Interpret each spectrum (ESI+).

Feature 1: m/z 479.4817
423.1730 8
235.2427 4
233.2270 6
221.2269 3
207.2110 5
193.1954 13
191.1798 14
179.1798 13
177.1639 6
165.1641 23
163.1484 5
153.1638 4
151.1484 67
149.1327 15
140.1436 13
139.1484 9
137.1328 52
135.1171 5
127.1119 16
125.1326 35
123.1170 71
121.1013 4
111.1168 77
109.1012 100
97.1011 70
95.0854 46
Small ions: 165.1641 C12H21+, 151.1484 C11H19+, 149.1327 C11H17+, 140.1436 C9H18N+, 139.1484 C10H19+, 137.1328 C10H17+, 125.1326 C9H17+, 123.1170 C9H15+, 111.1168 C8H15+, 109.1012 C8H13+, 97.1011 C7H13+, 95.0854 C7H11+. Formula: undetermined. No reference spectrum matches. Retention time: 48.2 min.

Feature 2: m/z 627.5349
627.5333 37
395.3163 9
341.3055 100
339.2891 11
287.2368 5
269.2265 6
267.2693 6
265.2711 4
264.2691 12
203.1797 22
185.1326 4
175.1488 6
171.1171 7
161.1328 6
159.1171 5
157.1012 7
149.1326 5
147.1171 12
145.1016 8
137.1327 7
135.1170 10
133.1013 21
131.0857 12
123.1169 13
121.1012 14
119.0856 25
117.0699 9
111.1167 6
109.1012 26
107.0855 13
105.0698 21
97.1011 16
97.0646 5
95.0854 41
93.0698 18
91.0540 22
Small ions: 171.1171 C13H15+, 161.1328 C12H17+, 159.1171 C12H15+, 157.1012 C12H13+, 147.1171 C11H15+, 145.1016 C11H13+, 137.1327 C10H17+, 135.1170 C10H15+, 133.1013 C10H13+, 131.0857 C10H11+, 123.1169 C9H15+, 121.1012 C9H13+, 119.0856 C9H11+, 117.0699 C9H9+, 111.1167 C8H15+, 109.1012 C8H13+, 107.0855 C8H11+, 105.0698 C8H9+, 97.1011 C7H13+, 95.0854 C7H11+, 93.0698 C7H9+, 91.0540 C7H7+. Often a marker: 91.0540 (benzyl or tropylium); isomers are possible. Formula: undetermined. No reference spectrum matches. Retention time: 50.9 min.

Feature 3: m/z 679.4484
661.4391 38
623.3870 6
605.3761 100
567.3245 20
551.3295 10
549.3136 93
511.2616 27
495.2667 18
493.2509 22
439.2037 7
Formula: undetermined. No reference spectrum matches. Retention time: 49.4 min.

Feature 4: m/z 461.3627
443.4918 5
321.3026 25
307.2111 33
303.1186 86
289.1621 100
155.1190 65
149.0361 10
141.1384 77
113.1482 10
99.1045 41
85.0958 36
Small ions: 155.1190 C8H15N2O+, 141.1384 C8H17N2+. Formula: undetermined. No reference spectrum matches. Retention time: 49.0 min.

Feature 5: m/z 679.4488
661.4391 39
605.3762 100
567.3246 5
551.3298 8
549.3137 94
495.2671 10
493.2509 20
Formula: undetermined. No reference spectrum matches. Retention time: 50.5 min.

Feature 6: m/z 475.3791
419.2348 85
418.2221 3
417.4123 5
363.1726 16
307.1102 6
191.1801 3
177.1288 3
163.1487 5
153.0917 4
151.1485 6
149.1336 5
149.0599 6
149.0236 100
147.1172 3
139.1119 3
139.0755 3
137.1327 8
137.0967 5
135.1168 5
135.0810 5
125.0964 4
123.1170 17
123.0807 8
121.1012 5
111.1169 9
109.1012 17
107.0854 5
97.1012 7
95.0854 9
Small ions: 163.1487 C12H19+, 151.1485 C11H19+, 137.1327 C10H17+, 135.1168 C10H15+, 135.0810 C9H11O+, 123.1170 C9H15+, 123.0807 C8H11O+, 121.1012 C9H13+, 111.1169 C8H15+, 109.1012 C8H13+, 97.1012 C7H13+, 95.0854 C7H11+. Formula: undetermined. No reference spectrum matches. Retention time: 49.7 min.

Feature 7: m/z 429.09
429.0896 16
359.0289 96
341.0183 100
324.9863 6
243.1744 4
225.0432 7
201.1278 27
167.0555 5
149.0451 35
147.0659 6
Reads as siloxane background ion. Retention time: 50.8 min.

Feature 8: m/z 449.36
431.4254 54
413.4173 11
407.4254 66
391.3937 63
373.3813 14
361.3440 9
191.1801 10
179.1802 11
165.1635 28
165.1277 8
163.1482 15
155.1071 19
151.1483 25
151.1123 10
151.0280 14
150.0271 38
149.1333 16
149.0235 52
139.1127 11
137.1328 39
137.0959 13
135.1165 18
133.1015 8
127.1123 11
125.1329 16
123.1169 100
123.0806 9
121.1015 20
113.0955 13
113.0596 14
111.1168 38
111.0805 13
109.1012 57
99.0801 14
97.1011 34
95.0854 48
Small ions: 165.1635 C12H21+, 163.1482 C12H19+, 155.1071 C9H15O2+, 151.1483 C11H19+, 151.1123 C10H15O+, 149.1333 C11H17+, 139.1127 C9H15O+, 137.1328 C10H17+, 135.1165 C10H15+, 133.1015 C10H13+, 127.1123 C8H15O+, 125.1329 C9H17+, 123.1169 C9H15+, 121.1015 C9H13+, 111.1168 C8H15+, 109.1012 C8H13+, 97.1011 C7H13+, 95.0854 C7H11+. Formula: undetermined. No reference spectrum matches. Retention time: 49.6 min.

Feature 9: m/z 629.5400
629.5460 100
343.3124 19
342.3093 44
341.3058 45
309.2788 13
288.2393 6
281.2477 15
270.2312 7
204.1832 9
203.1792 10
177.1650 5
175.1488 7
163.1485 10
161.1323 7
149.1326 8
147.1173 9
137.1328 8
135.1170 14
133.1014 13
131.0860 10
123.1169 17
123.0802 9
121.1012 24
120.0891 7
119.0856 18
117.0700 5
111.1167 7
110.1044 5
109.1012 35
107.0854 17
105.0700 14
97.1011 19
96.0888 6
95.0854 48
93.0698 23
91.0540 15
Small ions: 163.1485 C12H19+, 161.1323 C12H17+, 149.1326 C11H17+, 147.1173 C11H15+, 137.1328 C10H17+, 135.1170 C10H15+, 133.1014 C10H13+, 131.0860 C10H11+, 123.1169 C9H15+, 121.1012 C9H13+, 119.0856 C9H11+, 117.0700 C9H9+, 111.1167 C8H15+, 109.1012 C8H13+, 107.0854 C8H11+, 105.0700 C8H9+, 97.1011 C7H13+, 95.0854 C7H11+, 93.0698 C7H9+, 91.0540 C7H7+. Often a marker: 91.0540 (benzyl or tropylium); isomers are possible. Formula: undetermined. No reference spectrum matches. Retention time: 51.4 min.

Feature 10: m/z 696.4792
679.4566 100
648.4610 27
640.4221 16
Formula: undetermined. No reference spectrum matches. Retention time: 47.9 min.

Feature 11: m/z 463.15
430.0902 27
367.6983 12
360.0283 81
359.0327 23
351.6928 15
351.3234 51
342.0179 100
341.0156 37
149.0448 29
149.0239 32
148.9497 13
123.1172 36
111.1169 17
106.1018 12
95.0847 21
Small ions: 123.1172 C9H15+, 111.1169 C8H15+, 95.0847 C7H11+. Formula: undetermined. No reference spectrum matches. Retention time: 49.6 min.

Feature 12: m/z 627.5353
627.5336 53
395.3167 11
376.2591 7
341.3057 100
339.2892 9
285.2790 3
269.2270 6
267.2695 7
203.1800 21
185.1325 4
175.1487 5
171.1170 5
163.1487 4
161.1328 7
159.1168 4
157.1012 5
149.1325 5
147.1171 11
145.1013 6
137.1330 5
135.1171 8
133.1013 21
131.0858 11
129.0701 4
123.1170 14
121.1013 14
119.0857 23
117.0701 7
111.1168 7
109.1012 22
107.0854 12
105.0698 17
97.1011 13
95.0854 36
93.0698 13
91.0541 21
Small ions: 161.1328 C12H17+, 157.1012 C12H13+, 149.1325 C11H17+, 147.1171 C11H15+, 145.1013 C11H13+, 135.1171 C10H15+, 133.1013 C10H13+, 131.0858 C10H11+, 123.1170 C9H15+, 121.1013 C9H13+, 119.0857 C9H11+, 117.0701 C9H9+, 111.1168 C8H15+, 109.1012 C8H13+, 107.0854 C8H11+, 105.0698 C8H9+, 97.1011 C7H13+, 95.0854 C7H11+, 93.0698 C7H9+, 91.0541 C7H7+. Often a marker: 91.0541 (benzyl or tropylium); isomers are possible. Formula: undetermined. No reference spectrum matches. Retention time: 49.7 min.

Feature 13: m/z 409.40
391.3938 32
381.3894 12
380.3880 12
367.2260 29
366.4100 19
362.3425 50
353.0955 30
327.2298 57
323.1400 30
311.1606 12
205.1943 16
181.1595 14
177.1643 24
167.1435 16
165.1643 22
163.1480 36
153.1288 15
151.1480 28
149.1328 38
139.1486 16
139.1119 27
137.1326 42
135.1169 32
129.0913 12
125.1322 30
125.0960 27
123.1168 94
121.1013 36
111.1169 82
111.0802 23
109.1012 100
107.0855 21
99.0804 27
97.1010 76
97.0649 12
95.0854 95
Small ions: 167.1435 C11H19O+, 165.1643 C12H21+, 163.1480 C12H19+, 151.1480 C11H19+, 149.1328 C11H17+, 139.1486 C10H19+, 137.1326 C10H17+, 135.1169 C10H15+, 129.0913 C7H13O2+, 125.1322 C9H17+, 123.1168 C9H15+, 121.1013 C9H13+, 111.1169 C8H15+, 109.1012 C8H13+, 107.0855 C8H11+, 97.1010 C7H13+, 95.0854 C7H11+. Formula: undetermined. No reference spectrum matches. Retention time: 49.4 min.

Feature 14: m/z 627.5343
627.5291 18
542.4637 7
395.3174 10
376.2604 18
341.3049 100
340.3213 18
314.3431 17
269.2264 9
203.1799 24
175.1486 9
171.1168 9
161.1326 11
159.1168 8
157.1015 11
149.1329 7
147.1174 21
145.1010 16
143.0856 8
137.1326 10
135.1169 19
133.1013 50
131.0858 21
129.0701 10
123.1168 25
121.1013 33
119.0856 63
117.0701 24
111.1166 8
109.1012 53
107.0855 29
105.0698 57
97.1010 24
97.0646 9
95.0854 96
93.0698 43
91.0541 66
Small ions: 171.1168 C13H15+, 161.1326 C12H17+, 159.1168 C12H15+, 157.1015 C12H13+, 149.1329 C11H17+, 147.1174 C11H15+, 145.1010 C11H13+, 143.0856 C11H11+, 137.1326 C10H17+, 135.1169 C10H15+, 133.1013 C10H13+, 131.0858 C10H11+, 129.0701 C10H9+, 123.1168 C9H15+, 121.1013 C9H13+, 119.0856 C9H11+, 117.0701 C9H9+, 111.1166 C8H15+, 109.1012 C8H13+, 107.0855 C8H11+, 105.0698 C8H9+, 97.1010 C7H13+, 95.0854 C7H11+, 93.0698 C7H9+, 91.0541 C7H7+. Often a marker: 91.0541 (benzyl or tropylium); isomers are possible. Formula: undetermined. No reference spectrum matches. Retention time: 48.6 min.

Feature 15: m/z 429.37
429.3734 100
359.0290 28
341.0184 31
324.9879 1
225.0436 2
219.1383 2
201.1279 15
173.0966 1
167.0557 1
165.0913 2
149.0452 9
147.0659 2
Reads as siloxane background ion. Retention time: 49.8 min.

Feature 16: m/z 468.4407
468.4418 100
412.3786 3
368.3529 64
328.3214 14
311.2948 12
Formula: undetermined. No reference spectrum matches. Retention time: 51.4 min.

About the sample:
Species: Homo sapiens
MS platform: LTQ Orbitrap Velos
Preparation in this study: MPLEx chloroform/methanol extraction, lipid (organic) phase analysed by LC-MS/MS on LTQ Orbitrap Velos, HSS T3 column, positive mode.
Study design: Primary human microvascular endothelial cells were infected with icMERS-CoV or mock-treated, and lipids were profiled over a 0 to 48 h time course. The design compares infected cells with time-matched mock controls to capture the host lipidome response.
Treatment: mock infection
Extract: MPLEx chloroform phase (lipids)
Method: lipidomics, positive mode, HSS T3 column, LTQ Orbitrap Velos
Time: 36 h
Material: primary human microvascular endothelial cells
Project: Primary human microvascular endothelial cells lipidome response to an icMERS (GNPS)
